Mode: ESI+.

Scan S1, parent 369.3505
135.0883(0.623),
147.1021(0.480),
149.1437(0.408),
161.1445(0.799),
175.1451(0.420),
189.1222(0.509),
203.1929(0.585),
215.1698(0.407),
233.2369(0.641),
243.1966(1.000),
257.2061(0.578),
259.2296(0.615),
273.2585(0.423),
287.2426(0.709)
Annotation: Ion formula probably C27H45+. This scan alone may not settle the call. Some main peaks are unassigned, so the spectrum may be mixed. Retention time: 1611 s.

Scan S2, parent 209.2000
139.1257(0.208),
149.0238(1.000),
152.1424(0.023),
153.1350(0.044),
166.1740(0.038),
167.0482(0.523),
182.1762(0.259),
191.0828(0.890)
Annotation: Composition C13H25N2+; not identified further. This scan alone may not settle the call. Some main peaks are unassigned, so the spectrum may be mixed. Retention time: 1630 s.

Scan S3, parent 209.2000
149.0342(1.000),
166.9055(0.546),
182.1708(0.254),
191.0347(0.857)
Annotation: Composition C13H25N2+; not identified further. This scan alone may not settle the call. Some main peaks are unassigned, so the spectrum may be mixed. Retention time: 1677 s.

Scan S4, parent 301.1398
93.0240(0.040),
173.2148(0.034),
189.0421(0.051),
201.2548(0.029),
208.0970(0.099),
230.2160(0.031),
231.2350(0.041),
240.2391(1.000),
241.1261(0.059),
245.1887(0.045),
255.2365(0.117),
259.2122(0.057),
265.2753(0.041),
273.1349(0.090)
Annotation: Composition C16H22NaO4+; not identified further. This ion alone may not settle the call. Retention time: 1613 s.

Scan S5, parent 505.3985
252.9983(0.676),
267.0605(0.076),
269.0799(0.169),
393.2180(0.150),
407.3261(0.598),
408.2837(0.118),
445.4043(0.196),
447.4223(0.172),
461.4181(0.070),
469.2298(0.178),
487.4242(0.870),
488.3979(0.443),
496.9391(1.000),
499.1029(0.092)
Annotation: Ion formula probably C30H53N2O4+. This scan alone may not settle the call. Retention time: 1662 s.

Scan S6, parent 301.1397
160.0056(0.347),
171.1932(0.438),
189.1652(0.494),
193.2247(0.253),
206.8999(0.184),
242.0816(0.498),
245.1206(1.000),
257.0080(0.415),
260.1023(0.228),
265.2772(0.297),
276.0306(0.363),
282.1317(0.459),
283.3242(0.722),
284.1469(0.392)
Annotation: Composition C16H22NaO4+; not identified further. This ion alone may not settle the call. Retention time: 1598 s.

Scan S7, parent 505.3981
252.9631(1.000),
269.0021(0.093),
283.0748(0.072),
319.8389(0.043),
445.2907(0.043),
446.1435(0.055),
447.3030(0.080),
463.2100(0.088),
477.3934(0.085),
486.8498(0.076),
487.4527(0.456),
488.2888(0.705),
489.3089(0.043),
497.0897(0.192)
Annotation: Ion formula probably C30H53N2O4+. This scan alone may not settle the call. Some main peaks are unassigned, so the spectrum may be mixed. Retention time: 1632 s.

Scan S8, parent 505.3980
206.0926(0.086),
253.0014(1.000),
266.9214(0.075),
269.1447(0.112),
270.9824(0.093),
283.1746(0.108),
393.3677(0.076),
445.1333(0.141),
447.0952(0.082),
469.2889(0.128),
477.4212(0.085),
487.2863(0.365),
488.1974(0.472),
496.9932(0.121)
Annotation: Ion formula probably C30H53N2O4+. This scan alone may not settle the call. Some main peaks are unassigned, so the spectrum may be mixed. Retention time: 1622 s.

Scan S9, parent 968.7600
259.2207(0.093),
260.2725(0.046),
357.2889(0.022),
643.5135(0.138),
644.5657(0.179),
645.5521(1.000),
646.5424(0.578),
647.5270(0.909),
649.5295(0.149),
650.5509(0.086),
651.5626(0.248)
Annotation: Ion formula probably C63H100NO6+. The selected precursor is its M+2 isotope peak. Retention time: 1669 s.

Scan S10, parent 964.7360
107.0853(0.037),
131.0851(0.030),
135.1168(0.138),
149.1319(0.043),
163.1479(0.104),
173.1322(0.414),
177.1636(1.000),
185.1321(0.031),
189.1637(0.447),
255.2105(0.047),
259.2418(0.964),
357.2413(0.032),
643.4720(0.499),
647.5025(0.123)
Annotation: Ion formula probably C63H98NO6+. Retention time: 1645 s.
Peak formulas, by exact mass: 135.1168 C10H15+; 149.1319 C11H17+; 163.1479 C12H19+; 173.1322 C13H17+; 177.1636 C13H21+; 189.1637 C14H21+; 255.2105 C19H27+; 259.2418 C19H31+; 643.4720 C43H63O4+; 647.5025 C43H67O4+

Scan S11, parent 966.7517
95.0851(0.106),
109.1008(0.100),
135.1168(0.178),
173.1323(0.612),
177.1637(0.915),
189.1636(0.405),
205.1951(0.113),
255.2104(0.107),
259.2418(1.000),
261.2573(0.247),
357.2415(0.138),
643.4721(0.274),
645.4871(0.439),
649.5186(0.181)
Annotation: C63H100NO6+; most likely C63H96O6 as [M+NH4]+. No structure assigned. Retention time: 1661 s.
Peak formulas, by exact mass: 95.0851 C7H11+; 109.1008 C8H13+; 135.1168 C10H15+; 173.1323 C13H17+; 177.1637 C13H21+; 189.1636 C14H21+; 205.1951 C15H25+; 255.2104 C19H27+; 259.2418 C19H31+; 261.2573 C19H33+; 357.2415 C23H33O3+; 643.4721 C43H63O4+; 645.4871 C43H65O4+; 649.5186 C43H69O4+

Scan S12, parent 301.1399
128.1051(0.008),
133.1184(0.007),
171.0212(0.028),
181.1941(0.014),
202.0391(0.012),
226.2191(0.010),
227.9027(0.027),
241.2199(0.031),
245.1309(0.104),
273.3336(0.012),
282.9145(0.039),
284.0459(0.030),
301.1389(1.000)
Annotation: Ion formula probably C16H22NaO4+. This scan alone may not settle the call. Retention time: 1627 s.

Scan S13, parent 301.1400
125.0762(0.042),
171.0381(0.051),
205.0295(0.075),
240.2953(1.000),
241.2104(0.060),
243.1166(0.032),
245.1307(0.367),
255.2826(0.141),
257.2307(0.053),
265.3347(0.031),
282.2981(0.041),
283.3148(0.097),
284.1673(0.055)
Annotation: Ion formula probably C16H22NaO4+. This scan alone may not settle the call. Retention time: 1661 s.

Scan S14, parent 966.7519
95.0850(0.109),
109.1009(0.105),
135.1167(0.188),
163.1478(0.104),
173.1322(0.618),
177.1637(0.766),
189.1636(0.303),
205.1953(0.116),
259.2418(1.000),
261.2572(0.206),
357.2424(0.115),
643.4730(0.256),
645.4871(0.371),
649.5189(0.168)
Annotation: C63H100NO6+; most likely C63H96O6 as [M+NH4]+. No structure assigned. Retention time: 1671 s.
Peak formulas, by exact mass: 95.0850 C7H11+; 109.1009 C8H13+; 135.1167 C10H15+; 163.1478 C12H19+; 173.1322 C13H17+; 177.1637 C13H21+; 189.1636 C14H21+; 205.1953 C15H25+; 259.2418 C19H31+; 261.2572 C19H33+; 357.2424 C23H33O3+; 643.4730 C43H63O4+; 645.4871 C43H65O4+; 649.5189 C43H69O4+

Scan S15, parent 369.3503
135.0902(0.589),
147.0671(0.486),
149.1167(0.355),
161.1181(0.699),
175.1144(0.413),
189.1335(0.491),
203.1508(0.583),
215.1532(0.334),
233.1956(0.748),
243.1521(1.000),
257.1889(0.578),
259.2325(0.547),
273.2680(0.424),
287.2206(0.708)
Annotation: Composition C27H45+; not identified further. This scan alone may not settle the call. Some main peaks are unassigned, so the spectrum may be mixed. Retention time: 1655 s.

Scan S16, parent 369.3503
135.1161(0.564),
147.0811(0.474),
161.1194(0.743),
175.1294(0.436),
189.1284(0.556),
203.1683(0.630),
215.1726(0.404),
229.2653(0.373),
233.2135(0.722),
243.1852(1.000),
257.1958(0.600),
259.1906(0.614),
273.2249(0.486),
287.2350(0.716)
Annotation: Ion formula probably C27H45+. This scan alone may not settle the call. Some main peaks are unassigned, so the spectrum may be mixed. Retention time: 1637 s.

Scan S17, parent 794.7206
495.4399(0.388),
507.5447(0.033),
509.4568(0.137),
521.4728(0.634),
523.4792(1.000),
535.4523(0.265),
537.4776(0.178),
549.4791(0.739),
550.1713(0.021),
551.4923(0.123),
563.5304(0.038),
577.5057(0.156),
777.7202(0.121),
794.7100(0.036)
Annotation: Ion formula probably C49H96NO6+. Retention time: 1625 s.

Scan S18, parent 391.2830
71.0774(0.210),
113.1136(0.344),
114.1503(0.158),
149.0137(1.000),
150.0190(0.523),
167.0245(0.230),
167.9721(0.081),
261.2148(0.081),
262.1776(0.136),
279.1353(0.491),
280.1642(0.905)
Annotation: Ion formula probably C24H39O4+. This scan alone may not settle the call. Some main peaks are unassigned, so the spectrum may be mixed. Retention time: 1617 s.

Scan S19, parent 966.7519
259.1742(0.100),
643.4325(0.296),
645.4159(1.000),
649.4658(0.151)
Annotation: C63H100NO6+; most likely C63H96O6 as [M+NH4]+. No structure assigned. This scan alone may not settle the call. Retention time: 1671 s.
Peak formulas, by exact mass: 643.4325 C42H59O5+; 645.4159 C41H57O6+; 649.4658 C45H61O3+

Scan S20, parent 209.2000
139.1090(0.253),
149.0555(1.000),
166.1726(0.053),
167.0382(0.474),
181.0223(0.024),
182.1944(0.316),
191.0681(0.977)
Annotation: Composition C13H25N2+; not identified further. This scan alone may not settle the call. Some main peaks are unassigned, so the spectrum may be mixed. Retention time: 1617 s.

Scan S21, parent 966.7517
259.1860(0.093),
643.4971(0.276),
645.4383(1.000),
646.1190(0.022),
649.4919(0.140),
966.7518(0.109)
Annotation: Ion formula probably C63H100NO6+. This scan alone may not settle the call. Retention time: 1662 s.
Peak formulas, by exact mass: 643.4971 C40H67O6+; 966.7518 precursor

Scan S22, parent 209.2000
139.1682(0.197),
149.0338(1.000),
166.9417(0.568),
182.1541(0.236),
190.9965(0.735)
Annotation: Composition C13H25N2+; not identified further. This scan alone may not settle the call. Some main peaks are unassigned, so the spectrum may be mixed. Retention time: 1650 s.

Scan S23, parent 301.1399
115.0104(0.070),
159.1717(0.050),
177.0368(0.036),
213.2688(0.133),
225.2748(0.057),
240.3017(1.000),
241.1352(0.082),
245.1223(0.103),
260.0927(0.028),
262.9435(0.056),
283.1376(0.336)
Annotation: Ion formula probably C16H22NaO4+. This scan alone may not settle the call. Retention time: 1651 s.

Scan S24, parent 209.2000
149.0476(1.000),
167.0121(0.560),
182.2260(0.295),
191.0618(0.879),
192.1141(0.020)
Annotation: Composition C13H25N2+; not identified further. This scan alone may not settle the call. Some main peaks are unassigned, so the spectrum may be mixed. Retention time: 1660 s.

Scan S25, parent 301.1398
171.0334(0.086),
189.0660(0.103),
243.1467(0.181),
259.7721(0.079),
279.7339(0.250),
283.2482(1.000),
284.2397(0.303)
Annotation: Ion formula probably C16H22NaO4+. This scan alone may not settle the call. Retention time: 1642 s.

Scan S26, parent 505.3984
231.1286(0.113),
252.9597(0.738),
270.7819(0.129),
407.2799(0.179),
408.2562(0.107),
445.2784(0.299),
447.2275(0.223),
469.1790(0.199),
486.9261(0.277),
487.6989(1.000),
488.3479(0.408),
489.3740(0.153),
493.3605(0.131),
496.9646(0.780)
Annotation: Ion formula probably C30H53N2O4+. This scan alone may not settle the call. Some main peaks are unassigned, so the spectrum may be mixed. Retention time: 1672 s.

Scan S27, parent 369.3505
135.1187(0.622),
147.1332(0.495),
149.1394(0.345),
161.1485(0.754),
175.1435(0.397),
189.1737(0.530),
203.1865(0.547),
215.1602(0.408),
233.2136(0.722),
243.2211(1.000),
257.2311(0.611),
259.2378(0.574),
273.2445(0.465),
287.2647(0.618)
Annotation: Ion formula probably C27H45+. This scan alone may not settle the call. Some main peaks are unassigned, so the spectrum may be mixed. Retention time: 1665 s.

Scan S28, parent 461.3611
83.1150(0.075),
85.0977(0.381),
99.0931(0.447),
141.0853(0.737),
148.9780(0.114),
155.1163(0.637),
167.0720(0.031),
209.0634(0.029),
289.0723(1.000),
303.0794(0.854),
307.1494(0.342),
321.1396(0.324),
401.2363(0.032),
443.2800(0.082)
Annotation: Ion formula probably C29H49O4+. This scan alone may not settle the call. Some main peaks are unassigned, so the spectrum may be mixed. Retention time: 1612 s.

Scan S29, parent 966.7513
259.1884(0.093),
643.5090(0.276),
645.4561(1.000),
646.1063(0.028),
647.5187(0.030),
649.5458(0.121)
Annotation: Ion formula probably C63H100NO6+. Retention time: 1652 s.
Peak formulas, by exact mass: 259.1884 C14H27O4+; 643.5090 C44H67O3+; 645.4561 C42H61O5+; 649.5458 C40H73O6+

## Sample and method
Species: Homo sapiens
Acquired on: LTQ Velos ETD
Material: cerebrospinal fluid
Method: lipidomics LC-MS/MS positive mode
Clinical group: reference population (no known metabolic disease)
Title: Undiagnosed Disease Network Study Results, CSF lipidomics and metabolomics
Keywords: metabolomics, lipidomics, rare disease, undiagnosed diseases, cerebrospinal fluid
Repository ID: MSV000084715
